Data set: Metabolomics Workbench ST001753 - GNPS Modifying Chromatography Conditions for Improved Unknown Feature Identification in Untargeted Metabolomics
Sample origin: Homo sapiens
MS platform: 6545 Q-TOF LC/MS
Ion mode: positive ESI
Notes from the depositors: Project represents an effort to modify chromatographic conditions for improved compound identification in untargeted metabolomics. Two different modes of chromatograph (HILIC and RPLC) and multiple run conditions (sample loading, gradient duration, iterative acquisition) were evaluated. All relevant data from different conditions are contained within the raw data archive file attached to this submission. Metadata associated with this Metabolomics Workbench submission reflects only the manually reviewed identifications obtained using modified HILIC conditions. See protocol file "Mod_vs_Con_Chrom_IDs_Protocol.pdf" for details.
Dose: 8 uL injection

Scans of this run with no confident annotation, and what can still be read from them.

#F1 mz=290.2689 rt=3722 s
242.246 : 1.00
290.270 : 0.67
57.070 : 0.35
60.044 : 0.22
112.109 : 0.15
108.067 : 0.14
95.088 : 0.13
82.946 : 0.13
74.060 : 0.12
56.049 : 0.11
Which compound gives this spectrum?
Ion C16H36NO3+, likely [M+H]+ of C16H35NO3; structure open.
Fragment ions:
  56.049: C3H6N+
  57.070: C4H9+
  60.044: C2H6NO+
  74.060: C3H8NO+
  242.246: C15H32NO+ loss of CH4O2
  290.270: precursor

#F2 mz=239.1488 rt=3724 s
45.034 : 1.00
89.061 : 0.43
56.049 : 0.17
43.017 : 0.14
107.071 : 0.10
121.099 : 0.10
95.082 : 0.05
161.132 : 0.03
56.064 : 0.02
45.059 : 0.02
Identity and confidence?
[M+H]+ of C10H22O6; best candidate, uncertain: pentaethylene glycol, OCCOCCOCCOCCOCCO. A better scan would help confirm this.
Fragment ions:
  43.017: C2H3O+
  45.034: C2H5O+
Possible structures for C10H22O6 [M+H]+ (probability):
  pentaethylene glycol, OCCOCCOCCOCCOCCO (61%)
  other (39%)

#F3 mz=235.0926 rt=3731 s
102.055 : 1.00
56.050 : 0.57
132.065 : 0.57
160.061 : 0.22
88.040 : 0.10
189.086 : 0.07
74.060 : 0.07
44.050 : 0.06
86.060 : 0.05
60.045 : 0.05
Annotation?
[M+H]+ of C8H14N2O6, probably Ethylenediaminetriacetic acid, O=C(O)CNCCN(CC(=O)O)CC(=O)O.
Fragment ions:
  44.050: C2H6N+
  56.050: C3H6N+
  60.045: C2H6NO+
  74.060: C3H8NO+
  86.060: C4H8NO+
  88.040: C3H6NO2+
  102.055: C4H8NO2+
  132.065: C5H10NO3+
  160.061: C6H10NO4+ loss of C2H5NO2
  189.086: C7H13N2O4+ loss of CH2O2
Possible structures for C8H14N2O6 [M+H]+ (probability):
  Ethylenediaminetriacetic acid, O=C(O)CNCCN(CC(=O)O)CC(=O)O (70%)
  other (30%)

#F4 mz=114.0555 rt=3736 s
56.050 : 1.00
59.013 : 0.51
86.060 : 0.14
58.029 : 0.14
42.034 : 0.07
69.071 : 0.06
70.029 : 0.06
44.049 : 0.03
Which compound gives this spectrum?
Ion C5H8NO2+, likely [M+H]+ of C5H7NO2; structure open.
Fragment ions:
  42.034: C2H4N+ loss of C3H4O2
  56.050: C3H6N+ loss of C2H2O2
  58.029: C2H4NO+ loss of C3H4O
  59.013: C2H3O2+ loss of C3H5N
  70.029: C3H4NO+ loss of C2H4O
  86.060: C4H8NO+ loss of CO
Possible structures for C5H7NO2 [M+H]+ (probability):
  N-Methylsuccinimide, CN1C(=O)CCC1=O (18%)
  2-ethylidene-1,3-oxazolidin-4-one, CC=C1NC(=O)CO1 (3%)
  other (79%)

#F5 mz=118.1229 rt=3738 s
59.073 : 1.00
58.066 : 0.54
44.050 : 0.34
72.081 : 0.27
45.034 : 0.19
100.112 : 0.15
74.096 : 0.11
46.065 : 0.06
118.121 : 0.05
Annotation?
[M+H]+ of C6H15NO, probably N,N-Diethylethanolamine, CCN(CC)CCO.
Fragment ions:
  44.050: C2H6N+ loss of C4H10O
  45.034: C2H5O+ loss of C4H11N
  46.065: C2H8N+ loss of C4H8O
  58.066: C3H8N+ loss of C3H8O
  72.081: C4H10N+ loss of C2H6O
  74.096: C4H12N+ loss of C2H4O
  100.112: C6H14N+ loss of H2O
  118.121: precursor
Possible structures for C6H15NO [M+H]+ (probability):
  N,N-Diethylethanolamine, CCN(CC)CCO (80%)
  other (20%)

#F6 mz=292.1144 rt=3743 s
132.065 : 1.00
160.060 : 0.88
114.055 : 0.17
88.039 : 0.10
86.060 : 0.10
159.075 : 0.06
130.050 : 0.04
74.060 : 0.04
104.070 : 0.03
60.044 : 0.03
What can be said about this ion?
[M+H]+ of C10H17N3O7; best candidate, uncertain: NC(=O)CN(CCN(CC(=O)O)CC(=O)O)CC(=O)O.
Fragment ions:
  86.060: C4H8NO+
  88.039: C3H6NO2+
  114.055: C5H8NO2+
  132.065: C5H10NO3+
  159.075: C6H11N2O3+
  160.060: C6H10NO4+
Possible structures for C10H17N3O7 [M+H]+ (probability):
  NC(=O)CN(CCN(CC(=O)O)CC(=O)O)CC(=O)O (69%)
  other (31%)

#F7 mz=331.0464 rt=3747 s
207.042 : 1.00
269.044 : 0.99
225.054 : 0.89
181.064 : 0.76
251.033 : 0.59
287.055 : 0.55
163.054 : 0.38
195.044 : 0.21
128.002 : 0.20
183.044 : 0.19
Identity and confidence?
Probably not a sample metabolite as such: calcium adduct ion, CaC10H15N2O8+.

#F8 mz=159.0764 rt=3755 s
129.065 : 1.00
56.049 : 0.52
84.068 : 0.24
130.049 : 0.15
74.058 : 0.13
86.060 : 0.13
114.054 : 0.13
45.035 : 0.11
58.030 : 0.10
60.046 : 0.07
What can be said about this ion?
Ion C6H11N2O3+, likely [M+H]+ of C6H10N2O3; structure open.
Fragment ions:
  56.049: C3H6N+
  58.030: C2H4NO+
  86.060: C4H8NO+ loss of C2H3NO2
  114.054: C5H8NO2+ loss of CH3NO
  129.065: C5H9N2O2+ loss of CH2O
  130.049: C5H8NO3+ loss of CH3N

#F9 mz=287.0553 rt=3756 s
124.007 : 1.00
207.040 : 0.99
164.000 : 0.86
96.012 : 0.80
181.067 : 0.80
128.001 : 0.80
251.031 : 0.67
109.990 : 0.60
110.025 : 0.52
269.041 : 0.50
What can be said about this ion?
Ion formula probably C15H11O6+. A better scan would help confirm this. Some main peaks are unassigned, so the spectrum may be mixed.

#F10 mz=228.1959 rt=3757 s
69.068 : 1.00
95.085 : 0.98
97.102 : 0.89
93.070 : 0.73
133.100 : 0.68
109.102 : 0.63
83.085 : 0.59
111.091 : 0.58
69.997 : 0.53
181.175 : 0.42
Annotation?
Ion formula C13H26NO2+; adduct and structure open.

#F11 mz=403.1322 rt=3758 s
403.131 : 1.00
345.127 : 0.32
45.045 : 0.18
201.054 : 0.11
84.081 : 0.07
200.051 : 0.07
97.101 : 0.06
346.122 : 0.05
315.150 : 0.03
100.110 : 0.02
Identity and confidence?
[M+Na]+ of C14H24N2O10, probably EGTA, O=C(O)CN(CCOCCOCCN(CC(=O)O)CC(=O)O)CC(=O)O.
Fragment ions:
  84.081: C5H10N+
  97.101: C7H13+
  201.054: C12H9O3+
  403.131: precursor
Possible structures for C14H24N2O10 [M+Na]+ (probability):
  EGTA, O=C(O)CN(CCOCCOCCN(CC(=O)O)CC(=O)O)CC(=O)O (71%)
  O=C(O)CN(CCCCOOCCN(CC(=O)O)CC(=O)O)CC(=O)O (6%)
  other (23%)

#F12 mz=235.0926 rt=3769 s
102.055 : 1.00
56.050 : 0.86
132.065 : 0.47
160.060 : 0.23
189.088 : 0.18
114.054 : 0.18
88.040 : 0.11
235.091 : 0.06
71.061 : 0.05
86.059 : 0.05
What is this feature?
[M+H]+ of C8H14N2O6; best candidate, uncertain: Ethylenediaminetriacetic acid, O=C(O)CNCCN(CC(=O)O)CC(=O)O. Likely class: Carboxylic acids and derivatives.
Fragment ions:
  56.050: C3H6N+
  71.061: C3H7N2+
  86.059: C4H8NO+
  88.040: C3H6NO2+
  102.055: C4H8NO2+
  114.054: C5H8NO2+
  132.065: C5H10NO3+
  160.060: C6H10NO4+ loss of C2H5NO2
  189.088: C7H13N2O4+ loss of CH2O2
  235.091: precursor
Possible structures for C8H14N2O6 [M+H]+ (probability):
  Ethylenediaminetriacetic acid, O=C(O)CNCCN(CC(=O)O)CC(=O)O (70%)
  other (30%)

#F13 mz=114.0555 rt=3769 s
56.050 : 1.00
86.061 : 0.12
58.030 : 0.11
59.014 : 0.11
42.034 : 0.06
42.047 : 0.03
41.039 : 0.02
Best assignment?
Ion C5H8NO2+, likely [M+H]+ of C5H7NO2; structure open.
Fragment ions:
  42.034: C2H4N+ loss of C3H4O2
  56.050: C3H6N+ loss of C2H2O2
  58.030: C2H4NO+ loss of C3H4O
  59.014: C2H3O2+ loss of C3H5N
  86.061: C4H8NO+ loss of CO
Possible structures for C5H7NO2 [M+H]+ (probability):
  N-Methylsuccinimide, CN1C(=O)CCC1=O (18%)
  2-ethylidene-1,3-oxazolidin-4-one, CC=C1NC(=O)CO1 (3%)
  other (79%)

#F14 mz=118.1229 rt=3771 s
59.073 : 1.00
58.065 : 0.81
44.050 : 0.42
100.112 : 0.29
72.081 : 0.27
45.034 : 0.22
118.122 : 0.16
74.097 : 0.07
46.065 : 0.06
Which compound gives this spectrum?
[M+H]+ of C6H15NO, probably N,N-Diethylethanolamine, CCN(CC)CCO.
Fragment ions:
  44.050: C2H6N+ loss of C4H10O
  45.034: C2H5O+ loss of C4H11N
  46.065: C2H8N+ loss of C4H8O
  58.065: C3H8N+ loss of C3H8O
  72.081: C4H10N+ loss of C2H6O
  74.097: C4H12N+ loss of C2H4O
  100.112: C6H14N+ loss of H2O
  118.122: precursor
Possible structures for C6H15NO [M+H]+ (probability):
  N,N-Diethylethanolamine, CCN(CC)CCO (80%)
  other (20%)

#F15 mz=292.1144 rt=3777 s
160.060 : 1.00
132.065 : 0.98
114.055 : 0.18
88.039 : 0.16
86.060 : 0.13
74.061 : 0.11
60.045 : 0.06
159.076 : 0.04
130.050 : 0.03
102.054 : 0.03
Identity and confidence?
[M+H]+ of C10H17N3O7; best candidate, uncertain: NC(=O)CN(CCN(CC(=O)O)CC(=O)O)CC(=O)O. Likely class: Carboxylic acids and derivatives.
Fragment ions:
  60.045: C2H6NO+
  74.061: C3H8NO+
  86.060: C4H8NO+
  88.039: C3H6NO2+
  114.055: C5H8NO2+
  132.065: C5H10NO3+
  160.060: C6H10NO4+
Possible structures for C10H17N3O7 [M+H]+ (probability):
  NC(=O)CN(CCN(CC(=O)O)CC(=O)O)CC(=O)O (69%)
  other (31%)
